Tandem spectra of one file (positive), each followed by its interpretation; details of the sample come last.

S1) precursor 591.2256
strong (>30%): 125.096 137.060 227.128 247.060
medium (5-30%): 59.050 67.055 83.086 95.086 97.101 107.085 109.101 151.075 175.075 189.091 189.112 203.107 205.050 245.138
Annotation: By mass alone: 109.101 C8H13+, 107.085 C8H11+, 97.101 C7H13+, 95.086 C7H11+, 83.086 C6H11+, 67.055 C5H7+, 59.050 C3H7O+. Ranked ion formulas (unconfirmed): C26H39O15+ (score 0.30, explains 100%). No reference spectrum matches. It comes off at 220 s.

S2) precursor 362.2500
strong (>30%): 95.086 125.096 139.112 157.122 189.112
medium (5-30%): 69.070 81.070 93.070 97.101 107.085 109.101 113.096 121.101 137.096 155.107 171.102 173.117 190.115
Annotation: By mass alone: 121.101 C9H13+, 109.101 C8H13+, 107.085 C8H11+, 97.101 C7H13+, 95.086 C7H11+, 93.070 C7H9+, 81.070 C6H9+, 69.070 C5H9+. No formula scored well. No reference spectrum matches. It comes off at 220 s.

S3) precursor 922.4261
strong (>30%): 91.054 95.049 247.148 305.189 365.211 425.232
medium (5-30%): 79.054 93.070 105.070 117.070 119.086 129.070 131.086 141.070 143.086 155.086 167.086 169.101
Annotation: By mass alone: 169.101 C13H13+, 155.086 C12H11+, 143.086 C11H11+, 141.070 C11H9+, 131.086 C10H11+, 129.070 C10H9+, 119.086 C9H11+, 117.070 C9H9+, 105.070 C8H9+, 93.070 C7H9+, 91.054 C7H7+, 79.054 C6H7+. No formula scored well. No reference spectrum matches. It comes off at 220 s.

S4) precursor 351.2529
strong (>30%): 67.055 [C5H7+] 79.054 [C6H7+] 81.070 [C6H9+] 93.070 [C7H9+] 95.086 [C7H11+] 105.070 [C8H9+] 107.086 [C8H11+] 119.086 [C9H11+] 121.101 [C9H13+] 133.101 [C10H13+] 135.117 [C10H15+] 147.117 [C11H15+] 149.133 [C11H17+] 159.117 [C12H15+ loss of C9H20O4] 161.132 [C12H17+ loss of C9H18O4] 259.205 [C18H27O+ loss of C3H8O3] 351.253 [C21H35O4+ (precursor)]
medium (5-30%): 145.101 [C11H13+]
Annotation: C21H35O4+; most likely C21H34O4 as [M+H]+. No structure assigned. It comes off at 220 s.

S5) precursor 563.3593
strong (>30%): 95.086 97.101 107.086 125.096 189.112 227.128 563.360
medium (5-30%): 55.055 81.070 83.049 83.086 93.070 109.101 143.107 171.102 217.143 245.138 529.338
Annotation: By mass alone: 109.101 C8H13+, 107.086 C8H11+, 97.101 C7H13+, 95.086 C7H11+, 93.070 C7H9+, 83.086 C6H11+, 81.070 C6H9+, 55.055 C4H7+. Ranked ion formulas (unconfirmed): C32H51O8+ (score 0.33, explains 92%). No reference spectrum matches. It comes off at 220 s.

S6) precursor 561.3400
strong (>30%): 59.050 [C3H7O+] 81.070 [C6H9+] 83.086 [C6H11+] 95.086 [C7H11+] 97.101 [C7H13+] 107.086 [C8H11+] 109.101 [C8H13+] 123.080 [C8H11O+] 125.096 [C8H13O+] 143.107 [C8H15O2+] 189.112 [C9H17O4+] 227.128 [C12H19O4+] 561.342 [C30H50NaO8+ (precursor)]
medium (5-30%): 55.055 [C4H7+] 67.055 [C5H7+] 93.070 [C7H9+] 111.081 [C7H11O+] 121.101 [C9H13+]
Annotation: Ion formula probably C30H50NaO8+. This ion alone may not settle the call. It comes off at 221 s.

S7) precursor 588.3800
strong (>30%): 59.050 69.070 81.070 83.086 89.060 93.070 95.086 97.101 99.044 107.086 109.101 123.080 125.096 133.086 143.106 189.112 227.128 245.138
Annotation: By mass alone: 109.101 C8H13+, 107.086 C8H11+, 97.101 C7H13+, 95.086 C7H11+, 93.070 C7H9+, 89.060 C4H9O2+, 83.086 C6H11+, 81.070 C6H9+, 69.070 C5H9+, 59.050 C3H7O+. No formula scored well. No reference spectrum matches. It comes off at 221 s.

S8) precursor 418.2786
strong (>30%): 119.086 [C9H11+] 120.089 193.122 [C12H17O2+]
medium (5-30%): 69.070 [C5H9+] 71.086 [C5H11+] 81.070 [C6H9+] 93.070 [C7H9+] 95.086 [C7H11+] 97.101 [C7H13+] 99.081 [C6H11O+] 107.086 [C8H11+] 109.101 [C8H13+] 121.092 125.096 [C8H13O+] 135.080 [C9H11O+] 291.195 [C18H27O3+ loss of C3H13NO4] 365.232 [C21H33O5+ loss of 2 H2O + NH3] 383.243 [C21H35O6+ loss of H2O + NH3]
Annotation: C21H40NO7+; most likely C21H36O7 as [M+NH4]+. No structure assigned. It comes off at 221 s.

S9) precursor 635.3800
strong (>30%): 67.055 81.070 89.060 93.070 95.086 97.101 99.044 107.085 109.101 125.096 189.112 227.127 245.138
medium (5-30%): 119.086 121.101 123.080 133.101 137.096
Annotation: By mass alone: 133.101 C10H13+, 121.101 C9H13+, 119.086 C9H11+, 109.101 C8H13+, 107.085 C8H11+, 97.101 C7H13+, 95.086 C7H11+, 93.070 C7H9+, 89.060 C4H9O2+, 81.070 C6H9+, 67.055 C5H7+. Ranked ion formulas (unconfirmed): C35H55O10+ (score 0.19, explains 100%). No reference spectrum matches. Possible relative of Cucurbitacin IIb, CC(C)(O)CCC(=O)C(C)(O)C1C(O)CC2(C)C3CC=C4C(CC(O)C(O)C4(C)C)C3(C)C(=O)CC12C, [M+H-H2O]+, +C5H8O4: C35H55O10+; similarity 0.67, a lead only. It comes off at 221 s.

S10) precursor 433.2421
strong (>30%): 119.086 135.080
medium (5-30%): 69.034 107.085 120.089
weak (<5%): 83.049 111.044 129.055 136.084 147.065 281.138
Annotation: By mass alone: 119.086 C9H11+, 107.085 C8H11+, 69.034 C4H5O+. No formula scored well. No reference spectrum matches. It comes off at 222 s.

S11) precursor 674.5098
strong (>30%): 59.050 [C3H7O+] 117.091 [C6H13O2+]
medium (5-30%): 57.034 [C3H5O+] 89.060 [C4H9O2+] 97.101 [C7H13+] 125.096 [C8H13O+] 133.086 [C6H13O3+] 175.133 [C9H19O3+] 227.128 [C12H19O4+]
weak (<5%): 60.053 69.070 [C5H9+] 83.086 99.080 115.075 [C6H11O2+] 189.112 [C9H17O4+] 233.175 [C12H25O4+] 335.219 447.346
Annotation: Likely PPG (11), CC(O)COC(C)COC(C)COC(C)COC(C)COC(C)COC(C)COC(C)COC(C)COC(C)COC(C)CO (C33H68O12, [M+NH4]+). Class: Organooxygen compounds. It comes off at 222 s.
Structure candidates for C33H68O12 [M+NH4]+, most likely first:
PPG (11), CC(O)COC(C)COC(C)COC(C)COC(C)COC(C)COC(C)COC(C)COC(C)COC(C)COC(C)CO: 0.90
something else: 0.10

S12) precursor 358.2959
strong (>30%): 105.034 [C7H5O+] 121.028 [C7H5O2+] 163.075 [C10H11O2+ loss of C10H29NO2] 179.070
medium (5-30%): 57.070 [C4H9+] 81.070 [C6H9+] 83.086 [C6H11+] 93.070 [C7H9+] 95.086 [C7H11+] 97.101 [C7H13+] 99.044 [C5H7O2+] 107.085 [C8H11+] 109.101 [C8H13+] 123.080 [C8H11O+] 125.096 [C8H13O+] 141.091 [C8H13O2+] 189.112 [C9H17O4+ loss of C11H23N] 225.112
Annotation: Ion formula probably C20H40NO4+. This scan alone may not settle the call. It comes off at 223 s.

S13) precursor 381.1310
strong (>30%): 381.131 [C20H22NaO6+ (precursor)]
medium (5-30%): 93.070 [C7H9+] 95.086 [C7H11+] 99.080 [C6H11O+] 107.086 [C8H11+] 109.101 [C8H13+] 121.101 [C9H13+] 127.112 [C8H15O+] 195.005
weak (<5%): 71.086 [C5H11+] 81.070 [C6H9+] 99.044 [C5H7O2+] 119.086 [C9H11+] 123.081 [C8H11O+] 125.096 [C8H13O+] 135.081 [C9H11O+] 155.106 [C9H15O2+] 259.093 [C13H16NaO4+ loss of C7H6O2]
Annotation: C20H22NaO6+; most likely C20H22O6 as [M+Na]+. No structure assigned. It comes off at 223 s.
Structure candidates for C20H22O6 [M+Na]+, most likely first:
Triethylene glycol dibenzoate, O=C(OCCOCCOCCOC(=O)c1ccccc1)c1ccccc1: 0.26
O=Cc1ccccc1OCCOCCOCCOc1ccccc1C=O: 0.03
something else: 0.71

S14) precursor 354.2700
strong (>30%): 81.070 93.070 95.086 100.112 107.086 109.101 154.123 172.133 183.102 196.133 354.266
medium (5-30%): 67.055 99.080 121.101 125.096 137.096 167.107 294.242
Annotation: By mass alone: 121.101 C9H13+, 109.101 C8H13+, 107.086 C8H11+, 100.112 C6H14N+, 95.086 C7H11+, 93.070 C7H9+, 81.070 C6H9+, 67.055 C5H7+. No formula scored well. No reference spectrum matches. It comes off at 224 s.

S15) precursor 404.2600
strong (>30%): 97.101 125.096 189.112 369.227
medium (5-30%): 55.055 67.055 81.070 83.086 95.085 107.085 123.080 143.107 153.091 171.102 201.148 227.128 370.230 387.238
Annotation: By mass alone: 107.085 C8H11+, 97.101 C7H13+, 95.085 C7H11+, 83.086 C6H11+, 81.070 C6H9+, 67.055 C5H7+, 55.055 C4H7+. No formula scored well. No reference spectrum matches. It comes off at 224 s.

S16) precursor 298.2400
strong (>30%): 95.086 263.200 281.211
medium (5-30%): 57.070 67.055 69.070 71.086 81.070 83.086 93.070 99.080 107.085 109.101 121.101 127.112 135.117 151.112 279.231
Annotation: By mass alone: 95.086 C7H11+, 93.070 C7H9+, 83.086 C6H11+, 81.070 C6H9+, 71.086 C5H11+, 69.070 C5H9+, 67.055 C5H7+, 57.070 C4H9+. No formula scored well. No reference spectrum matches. It comes off at 224 s.

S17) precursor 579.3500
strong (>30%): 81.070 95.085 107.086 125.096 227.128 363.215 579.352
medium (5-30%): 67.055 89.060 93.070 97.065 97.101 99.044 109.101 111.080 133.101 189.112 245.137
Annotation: By mass alone: 133.101 C10H13+, 109.101 C8H13+, 107.086 C8H11+, 97.101 C7H13+, 95.085 C7H11+, 93.070 C7H9+, 89.060 C4H9O2+, 81.070 C6H9+, 67.055 C5H7+. Ranked ion formulas (unconfirmed): C30H52NaO9+ (score 0.14, explains 100%); C32H51O9+ (score 0.11, explains 96%). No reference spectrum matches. It comes off at 224 s.

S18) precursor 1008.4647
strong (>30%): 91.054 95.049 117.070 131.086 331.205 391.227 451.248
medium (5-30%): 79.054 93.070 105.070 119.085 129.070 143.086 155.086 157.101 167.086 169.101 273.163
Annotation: By mass alone: 169.101 C13H13+, 157.101 C12H13+, 155.086 C12H11+, 143.086 C11H11+, 131.086 C10H11+, 129.070 C10H9+, 119.085 C9H11+, 117.070 C9H9+, 105.070 C8H9+, 93.070 C7H9+, 91.054 C7H7+, 79.054 C6H7+. No formula scored well. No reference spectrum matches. It comes off at 225 s.

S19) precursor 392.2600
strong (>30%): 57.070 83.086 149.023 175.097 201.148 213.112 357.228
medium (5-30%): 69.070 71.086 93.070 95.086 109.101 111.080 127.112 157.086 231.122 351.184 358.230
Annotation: By mass alone: 109.101 C8H13+, 95.086 C7H11+, 93.070 C7H9+, 83.086 C6H11+, 71.086 C5H11+, 69.070 C5H9+, 57.070 C4H9+. No formula scored well. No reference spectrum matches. It comes off at 225 s.

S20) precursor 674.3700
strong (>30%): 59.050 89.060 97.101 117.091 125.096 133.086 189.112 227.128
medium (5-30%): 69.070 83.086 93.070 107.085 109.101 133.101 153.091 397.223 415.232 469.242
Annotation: By mass alone: 133.101 C10H13+, 109.101 C8H13+, 107.085 C8H11+, 97.101 C7H13+, 93.070 C7H9+, 89.060 C4H9O2+, 83.086 C6H11+, 69.070 C5H9+, 59.050 C3H7O+. Ranked ion formulas (unconfirmed): C40H52NO8+ (score 0.10, explains 95%). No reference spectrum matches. It comes off at 225 s.

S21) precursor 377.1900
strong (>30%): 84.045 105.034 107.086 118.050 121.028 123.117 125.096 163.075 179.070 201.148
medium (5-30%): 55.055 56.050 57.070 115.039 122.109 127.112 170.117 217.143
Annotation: By mass alone: 123.117 C9H15+, 118.050 C4H8NO3+, 115.039 C5H7O3+, 107.086 C8H11+, 84.045 C4H6NO+, 57.070 C4H9+, 56.050 C3H6N+, 55.055 C4H7+. Ranked ion formulas (unconfirmed): C20H29N2O3S+ (score 0.11, explains 92%). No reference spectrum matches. It comes off at 225 s.

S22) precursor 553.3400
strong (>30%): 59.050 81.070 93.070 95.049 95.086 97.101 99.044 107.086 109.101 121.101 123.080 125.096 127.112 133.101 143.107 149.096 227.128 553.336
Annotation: By mass alone: 133.101 C10H13+, 121.101 C9H13+, 109.101 C8H13+, 107.086 C8H11+, 97.101 C7H13+, 95.086 C7H11+, 93.070 C7H9+, 81.070 C6H9+, 59.050 C3H7O+. Ranked ion formulas (unconfirmed): C30H49O9+ (score 0.13, explains 100%); C29H50N2O6P+ (score 0.08, explains 100%). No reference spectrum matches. It comes off at 226 s.

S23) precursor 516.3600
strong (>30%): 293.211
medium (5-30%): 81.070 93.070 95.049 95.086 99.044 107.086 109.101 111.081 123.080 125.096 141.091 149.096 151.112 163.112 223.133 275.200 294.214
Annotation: By mass alone: 109.101 C8H13+, 107.086 C8H11+, 95.086 C7H11+, 93.070 C7H9+, 81.070 C6H9+. No formula scored well. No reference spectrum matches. It comes off at 226 s.

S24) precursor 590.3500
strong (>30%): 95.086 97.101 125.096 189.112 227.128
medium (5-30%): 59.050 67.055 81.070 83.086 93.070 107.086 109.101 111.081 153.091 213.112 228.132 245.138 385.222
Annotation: By mass alone: 109.101 C8H13+, 107.086 C8H11+, 97.101 C7H13+, 95.086 C7H11+, 93.070 C7H9+, 83.086 C6H11+, 81.070 C6H9+, 67.055 C5H7+, 59.050 C3H7O+. No formula scored well. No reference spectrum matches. It comes off at 226 s.

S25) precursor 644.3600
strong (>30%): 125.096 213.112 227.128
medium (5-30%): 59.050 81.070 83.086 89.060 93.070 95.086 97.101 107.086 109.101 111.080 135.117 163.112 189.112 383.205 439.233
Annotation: By mass alone: 135.117 C10H15+, 109.101 C8H13+, 107.086 C8H11+, 97.101 C7H13+, 95.086 C7H11+, 93.070 C7H9+, 89.060 C4H9O2+, 83.086 C6H11+, 81.070 C6H9+, 59.050 C3H7O+. Ranked ion formulas (unconfirmed): C32H54NO12+ (score 0.08, explains 96%). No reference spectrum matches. It comes off at 227 s.

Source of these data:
Organism or sample type: Homo sapiens
MS platform: Q Exactive
This injection: time: day 5; material: arm skin swab; method: C18 reverse phase, positive ESI, Q Exactive; extract: ethanol-water (9:1)
MassIVE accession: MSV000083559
